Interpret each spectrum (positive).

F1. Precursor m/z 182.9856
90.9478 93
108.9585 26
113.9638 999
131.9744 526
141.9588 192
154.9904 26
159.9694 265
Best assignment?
Reads as inorganic or metal-containing ion. Retention 0.8 min.

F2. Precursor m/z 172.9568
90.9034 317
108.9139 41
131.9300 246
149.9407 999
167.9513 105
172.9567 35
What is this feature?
Reads as inorganic or metal-containing ion. Retention 0.6 min.

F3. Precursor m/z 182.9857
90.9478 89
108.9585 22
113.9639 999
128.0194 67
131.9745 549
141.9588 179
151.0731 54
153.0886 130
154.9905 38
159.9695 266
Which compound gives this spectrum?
Likely iron adduct ion: FeC5H7N2O2+. A better scan would help confirm this. Retention 0.7 min.

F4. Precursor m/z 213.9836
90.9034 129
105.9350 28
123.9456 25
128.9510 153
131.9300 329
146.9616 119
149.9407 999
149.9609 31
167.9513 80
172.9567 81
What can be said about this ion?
Reads as inorganic or metal-containing ion. Retention 0.7 min.

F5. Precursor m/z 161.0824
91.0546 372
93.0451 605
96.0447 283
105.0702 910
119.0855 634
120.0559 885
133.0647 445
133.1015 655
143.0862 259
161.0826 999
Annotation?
Ion formula probably C8H9N4+. Retention 0.5 min.

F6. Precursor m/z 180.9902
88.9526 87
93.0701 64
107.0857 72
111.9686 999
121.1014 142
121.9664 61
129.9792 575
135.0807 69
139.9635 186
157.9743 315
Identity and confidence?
Likely calcium adduct ion: CaC3H6N2O3Na+. Retention 0.8 min.

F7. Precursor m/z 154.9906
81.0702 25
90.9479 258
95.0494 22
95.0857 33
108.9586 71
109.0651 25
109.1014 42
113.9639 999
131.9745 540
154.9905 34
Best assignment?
Likely iron adduct ion: FeC4H7N2O+. Retention 0.6 min.

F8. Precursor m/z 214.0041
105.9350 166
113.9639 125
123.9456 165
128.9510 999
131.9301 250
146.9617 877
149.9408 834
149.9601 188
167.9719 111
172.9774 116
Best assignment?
Reads as inorganic or metal-containing ion. Retention 0.8 min.

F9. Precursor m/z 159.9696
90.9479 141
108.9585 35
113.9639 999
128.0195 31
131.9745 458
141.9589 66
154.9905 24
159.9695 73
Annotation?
Reads as inorganic or metal-containing ion. Retention 0.8 min.

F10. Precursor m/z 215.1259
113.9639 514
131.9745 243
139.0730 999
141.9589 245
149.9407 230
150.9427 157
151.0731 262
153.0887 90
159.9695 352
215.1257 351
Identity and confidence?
Ion formula C7H15N6O2+; adduct and structure open. A better scan would help confirm this. Some main peaks are unassigned, so the spectrum may be mixed. Retention 0.8 min.

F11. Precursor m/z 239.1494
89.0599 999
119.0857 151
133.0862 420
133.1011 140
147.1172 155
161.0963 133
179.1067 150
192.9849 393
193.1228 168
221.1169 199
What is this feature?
[M+H]+ of C10H22O6; a weak lead is pentaethylene glycol, OCCOCCOCCOCCOCCO or something close to it. Retention 0.6 min.
Peak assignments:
89.0599: C4H9O2+
119.0857: C9H11+
Chance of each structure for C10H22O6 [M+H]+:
0.43 pentaethylene glycol, OCCOCCOCCOCCOCCO
0.57 not listed

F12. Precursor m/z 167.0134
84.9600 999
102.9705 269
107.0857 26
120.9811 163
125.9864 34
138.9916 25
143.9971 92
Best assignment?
Reads as inorganic or metal-containing ion. Retention 0.8 min.

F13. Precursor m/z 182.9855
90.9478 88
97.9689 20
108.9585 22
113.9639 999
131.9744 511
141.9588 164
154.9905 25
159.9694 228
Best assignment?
Reads as inorganic or metal-containing ion. Retention 0.5 min.

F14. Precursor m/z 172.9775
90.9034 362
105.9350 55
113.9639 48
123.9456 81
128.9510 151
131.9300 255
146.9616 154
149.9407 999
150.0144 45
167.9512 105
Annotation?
Reads as inorganic or metal-containing ion. Retention 0.8 min.

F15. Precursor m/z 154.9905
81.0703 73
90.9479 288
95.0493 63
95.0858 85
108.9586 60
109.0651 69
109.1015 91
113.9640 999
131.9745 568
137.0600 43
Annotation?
Likely iron adduct ion: FeC4H7N2O+. Retention 0.5 min.

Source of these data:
Source given for the study: environmental samples
MS platform: Q Exactive
Sample: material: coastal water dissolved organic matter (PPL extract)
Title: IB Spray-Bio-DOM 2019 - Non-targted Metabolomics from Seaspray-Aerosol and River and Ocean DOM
